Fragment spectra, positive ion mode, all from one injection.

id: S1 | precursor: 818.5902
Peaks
{818.5883, 100} "C44H85NO10P+ (precursor)"
{800.5779, 20} "C44H83NO9P+ (loss of H2O)"
{184.0736, 18} "C5H15NO4P+"
{635.4545, 2}
{816.0090, 1}
{759.4468, 1}
{759.4713, 1}
{185.0763, 1}
Result: Best ion formula, uncertain: C44H85NO10P+. A better scan would help confirm this. Confidence 0.81. Elutes at 4.3 min.

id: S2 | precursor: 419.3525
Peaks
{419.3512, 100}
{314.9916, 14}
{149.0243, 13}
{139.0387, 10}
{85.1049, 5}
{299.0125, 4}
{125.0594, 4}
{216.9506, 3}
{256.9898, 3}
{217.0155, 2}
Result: Best ion formula, uncertain: C27H47O3+. A better scan would help confirm this. Elutes at 4.3 min.

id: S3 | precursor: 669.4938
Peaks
{669.4936, 100} "C35H71N2NaO6P+ (precursor)"
{610.4213, 29} "C32H62NNaO6P+ (loss of C3H9N)"
{486.4302, 21}
{446.4304, 2}
{195.0375, 1}
{441.9792, 1}
{609.3406, 1}
Result: A weak lead: SM 30:1;O2, C35H71N2O6P, [M+Na]+. Confidence 0.53. Elutes at 4.4 min.

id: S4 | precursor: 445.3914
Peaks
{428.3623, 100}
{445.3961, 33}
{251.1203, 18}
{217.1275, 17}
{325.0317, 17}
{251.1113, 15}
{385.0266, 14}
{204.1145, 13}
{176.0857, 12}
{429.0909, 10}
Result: Tentative formulas, best first: C27H49N4O+ (score 0.23, explains 23%). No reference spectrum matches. Elutes at 4.4 min.

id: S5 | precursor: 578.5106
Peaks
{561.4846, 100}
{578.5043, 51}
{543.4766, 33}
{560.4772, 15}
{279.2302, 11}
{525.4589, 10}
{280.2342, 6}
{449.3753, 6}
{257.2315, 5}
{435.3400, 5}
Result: Losses from the precursor: NH3 to 561.4846, H2O + NH3 to 543.4766. Tentative formulas, best first: C34H69NNaO4+ (score 0.10, explains 58%). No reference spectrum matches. Elutes at 4.4 min.

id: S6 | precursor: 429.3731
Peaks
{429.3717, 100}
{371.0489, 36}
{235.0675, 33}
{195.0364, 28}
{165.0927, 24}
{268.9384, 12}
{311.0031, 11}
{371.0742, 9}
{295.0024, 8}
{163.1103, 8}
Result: Composition C29H49O2+; not identified further. A better scan would help confirm this. Elutes at 4.4 min.

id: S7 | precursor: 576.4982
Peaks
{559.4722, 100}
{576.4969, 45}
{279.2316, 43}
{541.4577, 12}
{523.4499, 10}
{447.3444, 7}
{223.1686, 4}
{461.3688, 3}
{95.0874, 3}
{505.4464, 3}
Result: Losses from the precursor: NH3 to 559.4722. Tentative formulas, best first: C36H66NO4+ (score 0.92, explains 48%). If right, neutral C36H62O4, [M+NH4]+. If C36H66NO4+: fragments: 559.4722 C36H63O4+, 523.4499 C36H59O2+, 279.2316 C18H31O2+. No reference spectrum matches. Elutes at 4.4 min.

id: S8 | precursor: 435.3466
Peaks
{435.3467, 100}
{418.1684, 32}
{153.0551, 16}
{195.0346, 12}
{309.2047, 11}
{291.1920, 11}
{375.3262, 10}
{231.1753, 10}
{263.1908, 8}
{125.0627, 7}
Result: Best ion formula, uncertain: C27H47O4+. A better scan would help confirm this. Elutes at 4.5 min.

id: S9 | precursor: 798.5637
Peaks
{798.5621, 100} "C44H81NO9P+ (precursor)"
{780.5518, 25} "C44H79NO8P+ (loss of H2O)"
{184.0728, 17} "C5H15NO4P+"
{534.3086, 1}
{742.4288, 1}
{796.0161, 1}
{186.0740, 1}
Result: Likely the lipid PC 36:4;O (C44H80NO9P, [M+H]+). A better scan would help confirm this. Confidence 0.71. Elutes at 4.6 min.

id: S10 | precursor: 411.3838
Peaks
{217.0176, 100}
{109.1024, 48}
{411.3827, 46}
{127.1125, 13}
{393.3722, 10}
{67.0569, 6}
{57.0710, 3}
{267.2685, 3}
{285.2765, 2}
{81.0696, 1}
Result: Best ion formula, uncertain: C26H51O3+. Elutes at 4.6 min.

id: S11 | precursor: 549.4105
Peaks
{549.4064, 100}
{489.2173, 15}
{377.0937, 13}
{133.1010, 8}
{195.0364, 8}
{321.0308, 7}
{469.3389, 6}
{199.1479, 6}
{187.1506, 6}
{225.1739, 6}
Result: Small ions: 133.1010 C10H13+. No confident formula. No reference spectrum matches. Elutes at 4.6 min.

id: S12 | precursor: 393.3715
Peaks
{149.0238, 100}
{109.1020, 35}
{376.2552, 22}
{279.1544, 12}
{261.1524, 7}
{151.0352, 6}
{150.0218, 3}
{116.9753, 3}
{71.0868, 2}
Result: Best ion formula, uncertain: C26H49O2+. A better scan would help confirm this. Elutes at 4.6 min.

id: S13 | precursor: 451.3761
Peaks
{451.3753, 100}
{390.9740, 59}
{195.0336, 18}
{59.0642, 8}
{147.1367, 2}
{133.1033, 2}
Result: Best ion formula, uncertain: C26H52NaO4+. This ion alone may not settle the call. Elutes at 4.6 min.

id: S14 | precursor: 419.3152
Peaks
{149.0228, 100} "C8H5O3+"
{419.3170, 70} "C26H43O4+ (precursor)"
{275.1656, 25} "C17H23O3+"
{85.1016, 20} "C6H13+"
{71.0970, 18}
{127.1514, 16}
{195.0380, 16}
{167.0369, 12}
{229.0037, 11}
{57.0754, 11}
Result: Ion C26H43O4+, likely [M+H]+ of C26H42O4; structure open. A better scan would help confirm this. Confidence 0.79. Elutes at 4.7 min.
Structure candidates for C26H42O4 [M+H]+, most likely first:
- Diisononyl phthalate, CC(C)CCCCCCOC(=O)c1ccccc1C(=O)OCCCCCCC(C)C, p=0.25
- Octyl decyl phthalate, CCCCCCCCCCOC(=O)c1ccccc1C(=O)OCCCCCCCC, p=0.03
- Dinonyl phthalate, CCCCCCCCCOC(=O)c1ccccc1C(=O)OCCCCCCCCC, p=0.03
- none of these, p=0.69

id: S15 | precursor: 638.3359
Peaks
{621.3090, 100} "C33H51O7P2+ (loss of NH3)"
{509.1847, 41} "C25H35O7P2+"
{565.2475, 30} "C29H43O7P2+ (loss of C4H11N)"
{638.3347, 14} "C33H54NO7P2+ (precursor)"
{453.1219, 12} "C21H27O7P2+"
{335.1768, 9} "C19H28O3P+"
{223.0515, 8} "C11H12O3P+"
{279.1145, 8} "C15H20O3P+"
{271.2055, 5} "C19H27O+"
{397.0587, 3}
Result: Best ion formula, uncertain: C33H54NO7P2+. Confidence 0.59. Elutes at 4.7 min.
Structure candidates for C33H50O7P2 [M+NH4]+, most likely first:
- CC(C)(C)c1ccc(OP2OCC3(CO2)COP(=O)(Oc2ccc(C(C)(C)C)cc2C(C)(C)C)OC3)c(C(C)(C)C)c1, p=0.39
- none of these, p=0.61

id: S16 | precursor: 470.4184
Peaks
{270.2440, 100} "C16H32NO2+"
{470.4204, 63} "C28H56NO4+ (precursor)"
{70.0667, 2}
Result: Ion C28H56NO4+, likely [M+H]+ of C28H55NO4; structure open. A better scan would help confirm this. Confidence 0.91. Elutes at 4.7 min.
Structure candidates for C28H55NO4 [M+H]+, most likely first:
- 2-[dodecanoyl(2-hydroxyethyl)amino]ethyl dodecanoate, CCCCCCCCCCCC(=O)OCCN(CCO)C(=O)CCCCCCCCCCC, p=0.38
- 2-(2-dodecanoyloxyethylamino)ethyl dodecanoate, CCCCCCCCCCCC(=O)OCCNCCOC(=O)CCCCCCCCCCC, p=0.07
- none of these, p=0.55

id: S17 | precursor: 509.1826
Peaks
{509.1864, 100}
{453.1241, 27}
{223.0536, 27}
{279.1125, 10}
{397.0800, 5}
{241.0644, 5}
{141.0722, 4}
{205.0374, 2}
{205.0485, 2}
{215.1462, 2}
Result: Reads as metal adduct ion. Confidence 0.66. Elutes at 4.7 min.

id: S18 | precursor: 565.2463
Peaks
{565.2467, 100} "C29H43O7P2+ (precursor)"
{509.1841, 71} "C25H35O7P2+ (loss of C4H8)"
{223.0514, 23} "C11H12O3P+"
{453.1216, 22} "C21H27O7P2+"
{279.1149, 13} "C15H20O3P+"
{335.1758, 10}
{371.0522, 7}
{271.2054, 7} "C19H27O+"
{397.0583, 6}
{215.1429, 4} "C15H19O+"
Result: Best ion formula, uncertain: C29H43O7P2+. Confidence 0.58. Elutes at 4.7 min.

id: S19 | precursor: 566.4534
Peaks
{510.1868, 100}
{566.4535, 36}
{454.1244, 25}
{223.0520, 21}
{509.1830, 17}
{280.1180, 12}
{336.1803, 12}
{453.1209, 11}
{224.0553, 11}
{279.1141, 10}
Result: Best ion formula, uncertain: C30H65NO6P+. Elutes at 4.7 min.

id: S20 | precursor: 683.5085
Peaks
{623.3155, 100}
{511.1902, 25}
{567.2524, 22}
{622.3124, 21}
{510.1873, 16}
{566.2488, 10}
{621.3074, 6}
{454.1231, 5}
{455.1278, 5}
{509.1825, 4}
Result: Best ion formula, uncertain: C36H73N2NaO6P+. Much of the strong signal is not assigned to this ion. Elutes at 4.7 min.

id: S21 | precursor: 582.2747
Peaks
{565.2469, 100} "C29H43O7P2+ (loss of NH3)"
{509.1799, 24}
{453.1326, 14}
{223.0529, 12} "C11H12O3P+"
{279.1088, 10}
{335.1817, 7}
{271.2028, 5}
{215.1401, 3}
{397.0672, 3}
{241.0581, 1}
Result: Best ion formula, uncertain: C29H46NO7P2+. Confidence 0.59. Elutes at 4.8 min.

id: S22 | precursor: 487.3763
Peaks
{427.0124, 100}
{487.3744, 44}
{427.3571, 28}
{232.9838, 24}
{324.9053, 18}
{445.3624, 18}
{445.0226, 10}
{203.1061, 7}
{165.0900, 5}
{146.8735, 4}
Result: Composition C31H51O4+; not identified further. A better scan would help confirm this. Much of the strong signal is not assigned to this ion. Elutes at 4.8 min.

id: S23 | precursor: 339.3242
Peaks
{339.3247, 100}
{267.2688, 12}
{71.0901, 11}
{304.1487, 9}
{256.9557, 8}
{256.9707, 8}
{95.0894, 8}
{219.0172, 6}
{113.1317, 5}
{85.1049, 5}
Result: Best ion formula, uncertain: C22H43O2+. Elutes at 4.9 min.

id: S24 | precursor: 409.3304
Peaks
{409.3314, 100} "C25H45O4+ (precursor)"
{165.0915, 23} "C10H13O2+"
{177.0907, 19} "C11H13O2+"
{151.0760, 16} "C9H11O2+"
{391.3212, 11} "C25H43O3+ (loss of H2O)"
{191.1059, 9} "C12H15O2+"
{163.0759, 9} "C10H11O2+"
{279.1956, 9} "C17H27O3+"
{265.1802, 9} "C16H25O3+"
{321.2412, 8} "C20H33O3+ (loss of C5H12O)"
Result: Best ion formula, uncertain: C25H45O4+. A better scan would help confirm this. Confidence 0.70. Elutes at 5.0 min.

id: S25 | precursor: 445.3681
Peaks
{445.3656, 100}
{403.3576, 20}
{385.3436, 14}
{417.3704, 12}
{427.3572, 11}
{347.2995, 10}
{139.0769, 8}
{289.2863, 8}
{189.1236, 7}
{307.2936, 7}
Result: Best ion formula, uncertain: C29H49O3+. A better scan would help confirm this. Elutes at 5.0 min.

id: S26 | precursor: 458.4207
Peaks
{458.4228, 100} "C27H56NO4+ (precursor)"
{325.3108, 11} "C21H41O2+"
{174.1486, 11} "C9H20NO2+"
{325.3344, 2}
Result: Ion C27H56NO4+, likely [M+H]+ of C27H55NO4; structure open. A better scan would help confirm this. Confidence 0.84. Elutes at 5.0 min.

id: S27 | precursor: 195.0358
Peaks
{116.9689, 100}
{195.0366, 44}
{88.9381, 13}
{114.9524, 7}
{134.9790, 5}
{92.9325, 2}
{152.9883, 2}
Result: Reads as inorganic or metal-containing ion. Confidence 0.80. Elutes at 5.0 min.

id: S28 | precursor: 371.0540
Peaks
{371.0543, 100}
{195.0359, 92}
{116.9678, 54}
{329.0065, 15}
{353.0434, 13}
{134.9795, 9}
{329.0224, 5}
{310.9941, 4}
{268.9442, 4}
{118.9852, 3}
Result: Reads as metal adduct ion. Confidence 0.78. Elutes at 5.0 min.

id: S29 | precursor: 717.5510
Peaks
{717.5519, 100} "C39H78N2O7P+ (precursor)"
{184.0737, 38} "C5H15NO4P+"
{658.4295, 3}
{715.2780, 2}
{699.5498, 2}
Result: Ion C39H78N2O7P+, likely [M+H]+ of C39H77N2O7P; structure open. Confidence 0.74. Elutes at 5.1 min.

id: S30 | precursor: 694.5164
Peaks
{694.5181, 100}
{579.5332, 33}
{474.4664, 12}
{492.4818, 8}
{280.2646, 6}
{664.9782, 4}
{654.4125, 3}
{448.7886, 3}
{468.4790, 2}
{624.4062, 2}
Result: Tentative formulas, best first: C40H73NO6P+ (score 0.34, explains 63%). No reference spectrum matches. Elutes at 5.1 min.

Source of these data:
Species named by the depositors: Homo sapiens/Rattus norvegicus
Study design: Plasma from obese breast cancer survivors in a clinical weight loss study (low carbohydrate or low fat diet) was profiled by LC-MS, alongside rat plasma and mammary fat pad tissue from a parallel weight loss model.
Method: QTOF positive mode
Dataset: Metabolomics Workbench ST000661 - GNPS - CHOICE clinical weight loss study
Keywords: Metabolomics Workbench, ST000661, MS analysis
